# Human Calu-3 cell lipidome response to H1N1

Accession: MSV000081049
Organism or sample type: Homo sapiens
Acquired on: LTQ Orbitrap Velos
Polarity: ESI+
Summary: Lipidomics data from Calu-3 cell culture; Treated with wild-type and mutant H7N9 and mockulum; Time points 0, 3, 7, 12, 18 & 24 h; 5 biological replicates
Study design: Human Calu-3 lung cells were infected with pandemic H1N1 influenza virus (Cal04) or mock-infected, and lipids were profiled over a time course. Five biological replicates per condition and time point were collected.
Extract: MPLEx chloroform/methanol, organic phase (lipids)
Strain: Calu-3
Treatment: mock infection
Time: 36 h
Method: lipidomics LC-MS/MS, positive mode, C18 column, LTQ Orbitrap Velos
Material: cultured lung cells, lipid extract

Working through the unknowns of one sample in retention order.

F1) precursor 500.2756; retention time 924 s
439.2099 999
441.2181 60
444.2126 118 C19H36NNaO7P+ (C4H8 lost)
457.2245 884
482.1077 147
What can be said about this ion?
[M+Na]+ of LPE 18:2, C23H44NO7P. A better scan would help confirm this.

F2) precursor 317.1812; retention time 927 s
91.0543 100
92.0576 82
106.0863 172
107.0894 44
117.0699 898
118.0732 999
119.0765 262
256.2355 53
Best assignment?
Small ions: 117.0699 C9H9+, 106.0863 C4H12NO2+, 91.0543 C7H7+.

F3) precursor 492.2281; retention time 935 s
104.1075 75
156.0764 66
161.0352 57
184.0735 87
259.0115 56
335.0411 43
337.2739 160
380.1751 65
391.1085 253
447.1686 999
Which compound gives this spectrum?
Precursor loses C2H7N to 447.1686. Small ions: 156.0764 C6H10N3O2+, 104.1075 C5H14NO+.

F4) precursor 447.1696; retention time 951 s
147.1165 30 C11H15+
161.0359 103
179.0466 33
181.1008 49
223.0511 24
259.0127 100 C7H7N4O5S+
279.1136 22
335.0438 106 C13H11N4O5S+
391.1067 169 C17H19N4O5S+ (C4H8 lost)
447.1689 999 precursor
Annotation?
C21H27N4O5S+; most likely C21H26N4O5S as [M+H]+. No structure assigned. A better scan would help confirm this.
Possible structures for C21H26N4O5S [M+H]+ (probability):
  Ersentilide, CS(=O)(=O)Nc1ccc(OCC(O)CNCCOc2ccc(-n3ccnc3)cc2)cc1: 0.30
  other: 0.70

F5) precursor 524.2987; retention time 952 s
104.1070 121 C5H14NO+
106.0499 589 C3H8NO3+
155.0101 81 C3H8O5P+
184.0727 68 C5H15NO4P+
339.2889 579 C21H39O3+
361.2737 51 C23H37O3+
383.2551 77 C18H40O6P+
401.2660 54 C18H42O7P+
463.2188 179
481.2320 999
Which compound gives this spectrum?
Composition C24H47NO9P+; not identified further.

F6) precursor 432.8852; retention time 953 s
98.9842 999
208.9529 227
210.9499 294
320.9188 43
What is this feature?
Reads as inorganic or metal-containing ion.

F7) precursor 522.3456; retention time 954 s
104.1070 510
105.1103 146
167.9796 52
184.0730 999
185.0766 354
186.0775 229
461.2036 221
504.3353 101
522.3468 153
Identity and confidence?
Tentatively the lipid LPC 18:2 (C26H50NO7P, [M+H]+). The selected precursor is its M+2 isotope peak.

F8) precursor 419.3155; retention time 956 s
116.9484 81
117.0703 127 C9H9+
124.9998 108
149.0231 999 C8H5O3+
152.1588 80
163.0144 147
168.0502 79
291.2246 96
307.1102 85
360.8388 229
Which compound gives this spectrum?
Ion formula probably C26H43O4+. Likely class: Benzene and substituted derivatives.

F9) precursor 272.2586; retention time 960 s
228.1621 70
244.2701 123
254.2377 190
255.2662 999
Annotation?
Composition C16H34NO2+; not identified further. Some main peaks are unassigned, so the spectrum may be mixed.

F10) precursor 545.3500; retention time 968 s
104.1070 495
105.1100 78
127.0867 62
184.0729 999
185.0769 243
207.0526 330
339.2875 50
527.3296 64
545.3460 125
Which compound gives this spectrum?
Small ions: 127.0867 C6H11N2O+, 104.1070 C5H14NO+. Possible markers: 104.1070 (choline).

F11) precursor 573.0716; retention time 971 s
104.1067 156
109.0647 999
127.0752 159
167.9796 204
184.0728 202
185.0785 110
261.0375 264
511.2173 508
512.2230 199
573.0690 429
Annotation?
Small ions: 127.0752 C7H11O2+, 109.0647 C7H9O+, 104.1067 C5H14NO+. Possible markers: 104.1067 (choline).

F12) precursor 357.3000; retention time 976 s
91.0543 297 C7H7+
105.0334 295 C7H5O+
115.0390 999 C5H7O3+
117.0698 328 C9H9+
131.0855 171 C10H11+
217.1012 218
219.1164 345
237.1274 145
287.0058 213
339.2331 148
Which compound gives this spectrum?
Ion formula probably C21H41O4+. Likely class: Fatty Acyls. A better scan would help confirm this.

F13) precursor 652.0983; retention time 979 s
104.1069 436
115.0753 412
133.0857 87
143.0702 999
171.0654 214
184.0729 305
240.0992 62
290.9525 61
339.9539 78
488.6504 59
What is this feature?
Small ions: 143.0702 C7H11O3+, 133.0857 C6H13O3+, 115.0753 C6H11O2+, 104.1069 C5H14NO+. Possible markers: 104.1069 (choline).

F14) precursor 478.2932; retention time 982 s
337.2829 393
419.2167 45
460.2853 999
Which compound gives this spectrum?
Composition C23H45NO7P+; not identified further. A better scan would help confirm this.

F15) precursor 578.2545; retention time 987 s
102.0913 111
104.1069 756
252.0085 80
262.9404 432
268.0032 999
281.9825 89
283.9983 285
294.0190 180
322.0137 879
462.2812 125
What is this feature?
Small ions: 104.1069 C5H14NO+, 102.0913 C5H12NO+. Possible markers: 104.1069 (choline).

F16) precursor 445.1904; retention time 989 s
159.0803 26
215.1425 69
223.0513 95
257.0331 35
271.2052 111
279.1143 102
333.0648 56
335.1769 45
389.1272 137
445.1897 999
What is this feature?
Precursor loses C4H8 to 389.1272. Tentative formulas, best first: C21H35O6P2+, score 0.22.

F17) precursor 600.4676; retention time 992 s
117.0910 117 C6H13O2+
131.0702 51 C6H11O3+
133.0858 999 C6H13O3+
177.1119 317 C8H17O4+
221.1372 56
257.2473 87 C16H33O2+
262.0810 70
415.2533 43 C18H39O10+
583.4379 58
Annotation?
Likely Polidocanol, CCCCCCCCCCCCOCCOCCOCCOCCOCCOCCOCCOCCOCCO or a close isomer (C30H62O10, [M+NH4]+). Likely class: Organooxygen compounds.
Possible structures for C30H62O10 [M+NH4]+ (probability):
  Polidocanol, CCCCCCCCCCCCOCCOCCOCCOCCOCCOCCOCCOCCOCCO: 0.88
  other: 0.12

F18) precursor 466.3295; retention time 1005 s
104.1070 304 C5H14NO+
124.9997 26 C2H6O4P+
181.0257 78 C5H10O5P+
184.0728 100 C5H15NO4P+
240.0990 123 C8H19NO5P+
325.2731 73 C20H37O3+
466.3282 999 precursor
Identity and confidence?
C23H49NO6P+; most likely C23H48NO6P as [M+H]+. No structure assigned. Likely class: Glycerophospholipids.

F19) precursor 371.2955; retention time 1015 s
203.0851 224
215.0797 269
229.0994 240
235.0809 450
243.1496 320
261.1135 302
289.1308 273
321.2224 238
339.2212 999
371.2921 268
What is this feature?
Composition C25H39O2+; not identified further. A better scan would help confirm this. Some main peaks are unassigned, so the spectrum may be mixed.

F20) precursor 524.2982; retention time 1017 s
104.1070 47 C5H14NO+
106.0499 129 C3H8NO3+
184.0729 999 C5H15NO4P+
185.0767 395
186.0774 254
339.2887 123 C21H39O3+
481.2320 62
Which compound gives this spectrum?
Tentatively the lipid PC 16:1;O (C24H46NO9P, [M+H]+).

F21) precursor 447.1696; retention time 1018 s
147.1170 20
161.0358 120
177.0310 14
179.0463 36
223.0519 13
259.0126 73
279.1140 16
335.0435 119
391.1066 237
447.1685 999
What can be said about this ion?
Precursor loses C4H8 to 391.1066. Small ions: 147.1170 C11H15+. Tentative formulas, best first: C22H28N2O6P+, score 0.11.

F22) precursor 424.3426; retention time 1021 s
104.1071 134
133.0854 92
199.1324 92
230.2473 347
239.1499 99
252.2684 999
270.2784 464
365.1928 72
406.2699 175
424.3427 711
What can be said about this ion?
Tentative formulas, best first: C25H46NO4+, score 0.87. The first would be C25H45NO4 as [M+H]+. Under C25H46NO4+: fragment formulas: 270.2784 C17H36NO+, 252.2684 C17H34N+, 230.2473 C14H32NO+, 199.1324 C11H19O3+, 104.1071 C5H14NO+.

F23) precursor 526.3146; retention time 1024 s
104.1069 157 C5H14NO+
106.0498 582 C3H8NO3+
120.9660 130
133.0858 171 C6H13O3+
184.0730 237 C5H15NO4P+
186.0772 154
341.3045 999 C21H41O3+
363.2887 183 C23H39O3+
465.2323 165
483.2470 660
Identity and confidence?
Likely the lipid LPS 18:0 (C24H48NO9P, [M+H]+).

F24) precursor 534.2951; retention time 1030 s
104.1070 999 C5H14NO+
184.0729 309
288.9087 149
300.9093 91
322.9145 68
347.9222 112
474.8707 297
475.2205 183 C21H41KO7P+ (C3H9N lost)
475.8717 63
492.8811 108
Identity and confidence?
Likely the lipid LPC 16:0 (C24H50NO7P, [M+K]+).

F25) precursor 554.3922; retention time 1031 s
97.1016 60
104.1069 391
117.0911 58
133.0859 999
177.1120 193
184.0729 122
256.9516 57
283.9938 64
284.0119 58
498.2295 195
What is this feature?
Small ions: 133.0859 C6H13O3+, 117.0911 C6H13O2+, 104.1069 C5H14NO+, 97.1016 C7H13+. Possible markers: 133.0859 (polyethylene glycol unit), 104.1069 (choline).

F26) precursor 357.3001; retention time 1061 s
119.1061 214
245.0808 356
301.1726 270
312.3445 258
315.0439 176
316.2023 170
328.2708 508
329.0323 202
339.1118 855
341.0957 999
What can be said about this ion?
Composition C21H41O4+; not identified further. A better scan would help confirm this.

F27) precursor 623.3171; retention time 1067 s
176.9920 117 C3H7NaO5P+
184.0728 163 C9H12O4+•
203.0522 129 C6H12NaO6+
265.0082 359 C6H11NaO8P+
283.0184 896 C6H13NaO9P+
341.3046 639 C21H41O3+
357.0428 115
443.2522 728 C21H41NaO6P+
461.2641 245 C21H43NaO7P+
623.3141 999 precursor
Best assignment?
Tentatively the lipid LPI 18:0 (C27H53O12P, [M+Na]+).

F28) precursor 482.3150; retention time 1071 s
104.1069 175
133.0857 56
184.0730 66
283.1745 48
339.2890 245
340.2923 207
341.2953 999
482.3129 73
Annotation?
Precursor loses C2H8NO4P to 341.2953. Small ions: 133.0857 C6H13O3+, 104.1069 C5H14NO+. Possible markers: 104.1069 (choline).

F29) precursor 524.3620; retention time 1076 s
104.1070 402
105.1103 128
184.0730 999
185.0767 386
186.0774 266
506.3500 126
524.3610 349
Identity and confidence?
Composition C26H53NO7P+; not identified further. Likely class: Glycerophospholipids. The selected precursor is its M+2 isotope peak.

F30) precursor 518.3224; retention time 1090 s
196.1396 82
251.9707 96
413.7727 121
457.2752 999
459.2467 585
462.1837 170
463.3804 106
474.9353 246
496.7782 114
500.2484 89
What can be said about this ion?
Composition C24H50NNaO7P+; not identified further. A better scan would help confirm this. Some main peaks are unassigned, so the spectrum may be mixed.

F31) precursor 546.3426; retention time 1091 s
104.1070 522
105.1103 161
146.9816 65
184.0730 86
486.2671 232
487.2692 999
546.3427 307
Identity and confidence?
Precursor loses C3H9N to 487.2692. Small ions: 104.1070 C5H14NO+. Possible markers: 104.1070 (choline). Tentative formulas, best first: C31H48NO7+, score 0.39.

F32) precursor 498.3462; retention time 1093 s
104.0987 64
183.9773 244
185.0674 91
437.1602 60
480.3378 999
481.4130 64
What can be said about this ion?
Tentative formulas, best first: C24H54NO5P2+, score 0.15.

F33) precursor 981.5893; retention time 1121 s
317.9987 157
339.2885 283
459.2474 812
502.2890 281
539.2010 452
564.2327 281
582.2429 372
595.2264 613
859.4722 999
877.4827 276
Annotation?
Ion formula probably C46H92N2NaO14P2+. Another ion of the same compound would help confirm this.

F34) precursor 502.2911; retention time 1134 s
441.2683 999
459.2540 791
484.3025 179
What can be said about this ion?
Ion formula probably C23H46NNaO7P+.
